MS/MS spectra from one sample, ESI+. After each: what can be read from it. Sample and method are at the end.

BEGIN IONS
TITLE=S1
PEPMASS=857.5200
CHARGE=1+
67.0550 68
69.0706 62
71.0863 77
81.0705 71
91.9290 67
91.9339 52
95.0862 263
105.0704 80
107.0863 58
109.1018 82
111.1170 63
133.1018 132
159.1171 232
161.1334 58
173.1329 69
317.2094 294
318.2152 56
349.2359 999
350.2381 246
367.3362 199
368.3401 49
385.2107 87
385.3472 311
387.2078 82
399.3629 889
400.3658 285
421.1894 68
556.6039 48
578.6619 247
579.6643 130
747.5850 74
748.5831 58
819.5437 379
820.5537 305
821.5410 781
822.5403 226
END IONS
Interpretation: Low-mass fragments fit 173.1329 C13H17+, 161.1334 C12H17+, 159.1171 C12H15+, 133.1018 C10H13+, 111.1170 C8H15+, 109.1018 C8H13+, 107.0863 C8H11+, 105.0704 C8H9+, 95.0862 C7H11+, 81.0705 C6H9+, 71.0863 C5H11+, 69.0706 C5H9+, 67.0550 C5H7+. It comes off at 14.7 min.

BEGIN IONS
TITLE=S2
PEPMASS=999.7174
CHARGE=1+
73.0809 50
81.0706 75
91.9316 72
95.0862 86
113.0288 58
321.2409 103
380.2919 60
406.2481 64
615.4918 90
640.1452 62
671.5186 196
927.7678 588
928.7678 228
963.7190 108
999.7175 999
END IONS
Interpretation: Low-mass fragments fit 95.0862 C7H11+, 81.0706 C6H9+. It comes off at 14.7 min.

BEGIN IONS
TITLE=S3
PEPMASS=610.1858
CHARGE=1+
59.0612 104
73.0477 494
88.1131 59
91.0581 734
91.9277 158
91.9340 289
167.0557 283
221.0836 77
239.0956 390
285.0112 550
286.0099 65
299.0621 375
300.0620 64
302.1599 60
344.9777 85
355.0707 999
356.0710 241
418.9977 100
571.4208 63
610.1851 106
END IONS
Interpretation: Likely siloxane background ion. Confidence 0.95. It comes off at 14.8 min.

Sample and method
Sample origin: Homo sapiens
Instrument: Q-Exactive
Preparation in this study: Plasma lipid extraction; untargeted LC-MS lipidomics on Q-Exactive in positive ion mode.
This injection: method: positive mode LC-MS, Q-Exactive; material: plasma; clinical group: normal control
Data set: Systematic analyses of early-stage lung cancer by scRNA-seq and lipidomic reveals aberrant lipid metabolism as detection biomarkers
